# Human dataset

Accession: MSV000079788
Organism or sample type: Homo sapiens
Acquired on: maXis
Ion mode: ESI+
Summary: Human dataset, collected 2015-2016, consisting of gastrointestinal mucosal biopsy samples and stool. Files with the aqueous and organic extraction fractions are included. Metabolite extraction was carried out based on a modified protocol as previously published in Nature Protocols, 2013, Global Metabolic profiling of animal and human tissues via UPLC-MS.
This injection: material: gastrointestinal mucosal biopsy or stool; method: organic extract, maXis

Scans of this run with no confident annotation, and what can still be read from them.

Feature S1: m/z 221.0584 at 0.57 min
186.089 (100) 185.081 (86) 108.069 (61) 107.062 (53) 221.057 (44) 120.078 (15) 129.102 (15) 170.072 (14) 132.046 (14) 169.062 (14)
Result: Ion C10H10ClN4+, likely [M+H]+ of C10H9ClN4; structure open. This scan alone may not settle the call. Confidence 0.76.
Annotated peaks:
- 186.089: C10H10N4+•
- 185.081: C10H9N4+ loss of HCl
- 170.072: C10H8N3+ loss of H2ClN
- 169.062: C10H7N3+•

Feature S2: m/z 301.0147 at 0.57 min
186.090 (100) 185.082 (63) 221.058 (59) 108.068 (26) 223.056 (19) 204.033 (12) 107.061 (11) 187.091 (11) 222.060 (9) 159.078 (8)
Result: Losses from the precursor: SO3 to 221.058. By mass alone: 107.061 C6H7N2+.

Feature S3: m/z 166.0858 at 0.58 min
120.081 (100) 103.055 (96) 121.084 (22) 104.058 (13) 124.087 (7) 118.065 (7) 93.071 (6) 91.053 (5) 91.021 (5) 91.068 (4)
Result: Ion C9H12NO2+, likely [M+H]+ of C9H11NO2; structure open. This scan alone may not settle the call. Confidence 0.74.
Annotated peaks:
- 120.081: C8H10N+ loss of CH2O2
- 118.065: C8H8N+ loss of CH4O2
- 103.055: C8H7+ loss of CH5NO2

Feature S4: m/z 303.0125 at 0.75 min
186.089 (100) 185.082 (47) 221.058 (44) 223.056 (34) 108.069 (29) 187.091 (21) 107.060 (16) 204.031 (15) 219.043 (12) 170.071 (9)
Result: Losses from the precursor: SO3 to 223.056.

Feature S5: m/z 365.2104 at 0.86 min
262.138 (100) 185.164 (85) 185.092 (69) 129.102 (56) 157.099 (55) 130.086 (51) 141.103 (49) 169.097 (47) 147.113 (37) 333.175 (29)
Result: By mass alone: 141.103 C7H13N2O+, 129.102 C6H13N2O+.

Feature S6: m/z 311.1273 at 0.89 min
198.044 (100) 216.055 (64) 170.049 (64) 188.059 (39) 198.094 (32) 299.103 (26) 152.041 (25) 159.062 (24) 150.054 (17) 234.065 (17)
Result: No annotation.

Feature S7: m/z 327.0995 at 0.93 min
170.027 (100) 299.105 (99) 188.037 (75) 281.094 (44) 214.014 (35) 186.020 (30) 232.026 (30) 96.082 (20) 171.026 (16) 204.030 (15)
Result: Losses from the precursor: CO to 299.105, CH2O2 to 281.094.

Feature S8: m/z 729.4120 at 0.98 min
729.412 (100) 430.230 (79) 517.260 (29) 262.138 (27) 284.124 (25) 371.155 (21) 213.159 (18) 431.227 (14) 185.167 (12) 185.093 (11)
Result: Ion C32H57N8O11+, likely [M+H]+ of C32H56N8O11; structure open. Confidence 0.76.
Annotated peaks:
- 729.412: C32H57N8O11+ (precursor)
- 517.260: C21H37N6O9+
- 213.159: C11H21N2O2+
Possible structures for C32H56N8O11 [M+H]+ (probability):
- CC(C)CC(NC(=O)C(N)C(C)C)C(=O)NC(CO)C(=O)N1CCCC1C(=O)NC(C)C(=O)NC(CC(=O)O)C(=O)NC(CCCCN)C(=O)O: 30%
- CCC(C)C(NC(=O)C(N)C(C)C)C(=O)NC(CO)C(=O)N1CCCC1C(=O)NC(C)C(=O)NC(CC(=O)O)C(=O)NC(CCCCN)C(=O)O (in silico): 3%
- not listed: 67%

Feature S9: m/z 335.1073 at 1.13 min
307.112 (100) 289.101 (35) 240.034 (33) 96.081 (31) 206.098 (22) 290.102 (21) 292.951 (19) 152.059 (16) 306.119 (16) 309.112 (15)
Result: Losses from the precursor: CO to 307.112, CH2O2 to 289.101. By mass alone: 96.081 C6H10N+.

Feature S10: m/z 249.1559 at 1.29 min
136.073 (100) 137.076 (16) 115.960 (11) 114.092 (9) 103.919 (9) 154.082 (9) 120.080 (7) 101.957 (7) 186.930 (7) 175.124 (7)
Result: By mass alone: 114.092 C6H12NO+.

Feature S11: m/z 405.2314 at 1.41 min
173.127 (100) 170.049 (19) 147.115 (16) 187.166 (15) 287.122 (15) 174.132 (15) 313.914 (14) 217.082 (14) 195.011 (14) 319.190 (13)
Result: No confident match or formula.

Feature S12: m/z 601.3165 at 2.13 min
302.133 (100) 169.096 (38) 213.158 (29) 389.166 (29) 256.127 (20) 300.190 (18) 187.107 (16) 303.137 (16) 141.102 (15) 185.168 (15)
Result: Best ion formula, uncertain: C26H45N6O10+. This scan alone may not settle the call. Confidence 0.72.
Annotated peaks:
- 389.166: C15H25N4O8+
- 169.096: C6H11N5O+•
- 141.102: C7H13N2O+

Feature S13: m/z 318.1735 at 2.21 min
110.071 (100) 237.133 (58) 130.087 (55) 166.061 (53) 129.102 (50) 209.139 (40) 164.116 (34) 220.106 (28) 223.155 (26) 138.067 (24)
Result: By mass alone: 130.087 C6H12NO2+, 110.071 C5H8N3+. Possible markers: 110.071 (histidine immonium).

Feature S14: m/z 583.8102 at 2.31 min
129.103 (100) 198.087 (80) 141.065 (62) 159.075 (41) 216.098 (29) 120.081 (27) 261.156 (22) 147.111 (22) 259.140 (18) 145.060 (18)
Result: By mass alone: 141.065 C6H9N2O2+, 129.103 C6H13N2O+, 120.081 C8H10N+. Possible markers: 120.081 (phenylalanine immonium).

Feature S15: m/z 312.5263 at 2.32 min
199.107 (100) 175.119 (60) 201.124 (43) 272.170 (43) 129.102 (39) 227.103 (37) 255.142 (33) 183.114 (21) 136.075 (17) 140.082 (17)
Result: Not annotated.

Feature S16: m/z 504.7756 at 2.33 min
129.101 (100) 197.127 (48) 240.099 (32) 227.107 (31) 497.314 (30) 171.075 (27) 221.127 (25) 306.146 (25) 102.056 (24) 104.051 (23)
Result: No confident match or formula.

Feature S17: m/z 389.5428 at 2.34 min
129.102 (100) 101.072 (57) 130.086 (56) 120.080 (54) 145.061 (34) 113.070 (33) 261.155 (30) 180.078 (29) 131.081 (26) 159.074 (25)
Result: By mass alone: 145.061 C5H9N2O3+, 131.081 C5H11N2O2+, 129.102 C6H13N2O+, 113.070 C5H9N2O+, 101.072 C4H9N2O+.

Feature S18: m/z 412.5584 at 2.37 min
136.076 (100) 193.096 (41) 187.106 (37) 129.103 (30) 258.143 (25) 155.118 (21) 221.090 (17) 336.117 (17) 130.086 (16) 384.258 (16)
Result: By mass alone: 136.076 C8H10NO+, 130.086 C6H12NO2+, 129.103 C6H13N2O+. Possible markers: 136.076 (tyrosine immonium).

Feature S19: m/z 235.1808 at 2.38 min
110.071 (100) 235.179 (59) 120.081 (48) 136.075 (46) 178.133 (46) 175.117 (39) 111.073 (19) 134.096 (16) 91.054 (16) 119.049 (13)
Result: By mass alone: 134.096 C9H12N+, 120.081 C8H10N+, 91.054 C7H7+. Possible markers: 120.081 (phenylalanine immonium), 91.054 (benzyl or tropylium).

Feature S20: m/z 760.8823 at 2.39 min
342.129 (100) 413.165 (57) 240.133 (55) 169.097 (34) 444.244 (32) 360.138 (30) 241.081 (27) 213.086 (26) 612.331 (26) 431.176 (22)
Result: Unassigned.

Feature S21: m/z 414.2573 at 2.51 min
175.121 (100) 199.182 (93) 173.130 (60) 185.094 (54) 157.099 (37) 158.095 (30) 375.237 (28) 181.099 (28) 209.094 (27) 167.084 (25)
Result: No confident match or formula.

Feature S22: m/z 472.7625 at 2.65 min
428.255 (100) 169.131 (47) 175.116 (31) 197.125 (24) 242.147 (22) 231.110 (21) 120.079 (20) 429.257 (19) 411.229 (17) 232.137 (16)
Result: Not annotated.

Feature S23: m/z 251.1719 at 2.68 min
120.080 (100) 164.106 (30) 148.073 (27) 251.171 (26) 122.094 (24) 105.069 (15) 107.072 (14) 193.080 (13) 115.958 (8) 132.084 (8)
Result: Unknown.

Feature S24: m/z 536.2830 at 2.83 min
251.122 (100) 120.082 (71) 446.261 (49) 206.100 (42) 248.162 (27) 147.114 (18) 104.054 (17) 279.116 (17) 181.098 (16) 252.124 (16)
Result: Unassigned.

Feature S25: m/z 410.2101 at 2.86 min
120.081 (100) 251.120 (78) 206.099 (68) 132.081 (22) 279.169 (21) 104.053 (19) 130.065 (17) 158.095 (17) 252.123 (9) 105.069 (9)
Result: Tentatively Met-Phe-Leu, CSCCC(N)C(=O)NC(Cc1ccccc1)C(=O)NC(CC(C)C)C(=O)O or a related isomer (C20H31N3O4S, [M+H]+). Class: Polypeptides. Confidence 0.52.
Annotated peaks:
- 279.169: C15H23N2O3+ loss of C5H9NOS
- 251.120: C13H19N2OS+ loss of C7H13NO3
- 206.099: C12H16NS+
- 158.095: C11H12N+
- 132.081: C9H10N+
- 130.065: C9H8N+
- 120.081: C8H10N+
- 105.069: C8H9+
- 104.053: C4H10NS+
Possible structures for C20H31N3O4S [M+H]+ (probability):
- Met-Phe-Leu, CSCCC(N)C(=O)NC(Cc1ccccc1)C(=O)NC(CC(C)C)C(=O)O: 44%
- Met-Phe-Ile, CCC(C)C(NC(=O)C(Cc1ccccc1)NC(=O)C(N)CCSC)C(=O)O: 6%
- not listed: 50%

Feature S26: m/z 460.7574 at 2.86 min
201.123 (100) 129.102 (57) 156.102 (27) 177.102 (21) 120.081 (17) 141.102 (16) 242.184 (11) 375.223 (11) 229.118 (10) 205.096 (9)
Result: By mass alone: 156.102 C8H14NO2+, 129.102 C6H13N2O+, 120.081 C8H10N+. Possible markers: 120.081 (phenylalanine immonium).

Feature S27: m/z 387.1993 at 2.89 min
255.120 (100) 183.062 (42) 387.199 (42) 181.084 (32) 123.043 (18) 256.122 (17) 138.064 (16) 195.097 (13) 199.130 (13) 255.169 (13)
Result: No annotation.

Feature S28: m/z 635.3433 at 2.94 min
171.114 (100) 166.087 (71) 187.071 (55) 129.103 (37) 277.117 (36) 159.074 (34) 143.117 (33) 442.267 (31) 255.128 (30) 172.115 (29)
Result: By mass alone: 166.087 C9H12NO2+, 129.103 C6H13N2O+.

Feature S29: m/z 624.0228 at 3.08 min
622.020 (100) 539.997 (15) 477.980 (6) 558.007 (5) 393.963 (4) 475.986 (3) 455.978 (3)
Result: Likely inorganic or metal-containing ion. Confidence 0.80.

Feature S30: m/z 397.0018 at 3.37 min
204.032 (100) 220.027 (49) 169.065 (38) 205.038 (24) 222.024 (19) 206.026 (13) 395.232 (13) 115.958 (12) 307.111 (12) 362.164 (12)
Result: Unknown.

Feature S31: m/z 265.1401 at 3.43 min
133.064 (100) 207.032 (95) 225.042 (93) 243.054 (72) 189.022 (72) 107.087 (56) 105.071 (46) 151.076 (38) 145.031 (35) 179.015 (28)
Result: No confident match or formula.

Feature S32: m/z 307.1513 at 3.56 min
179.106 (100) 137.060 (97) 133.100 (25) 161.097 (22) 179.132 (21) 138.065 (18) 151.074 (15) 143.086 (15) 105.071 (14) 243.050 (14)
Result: Best ion formula, uncertain: C15H24NaO5+. Confidence 0.79.
Annotated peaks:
- 179.106: C11H15O2+ loss of C4H9NaO3
- 151.074: C7H12NaO2+ loss of C8H12O3
- 143.086: C11H11+ loss of C4H13NaO5
- 137.060: C8H9O2+ loss of C7H15NaO3
- 133.100: C10H13+ loss of C5H11NaO5

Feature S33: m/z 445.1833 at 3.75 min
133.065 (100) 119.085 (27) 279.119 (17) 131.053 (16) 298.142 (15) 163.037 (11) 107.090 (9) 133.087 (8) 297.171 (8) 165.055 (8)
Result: Best ion formula, uncertain: C22H30NaO8+. Confidence 0.56.
Annotated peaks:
- 298.142: C15H22O6+•
- 279.119: C13H20NaO5+ loss of C9H10O3
- 165.055: C9H9O3+
- 163.037: C7H8NaO3+
- 133.065: C9H9O+
- 119.085: C9H11+

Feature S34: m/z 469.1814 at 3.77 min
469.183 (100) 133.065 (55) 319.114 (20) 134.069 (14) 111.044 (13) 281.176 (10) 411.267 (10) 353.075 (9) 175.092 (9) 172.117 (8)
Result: By mass alone: 111.044 C6H7O2+.
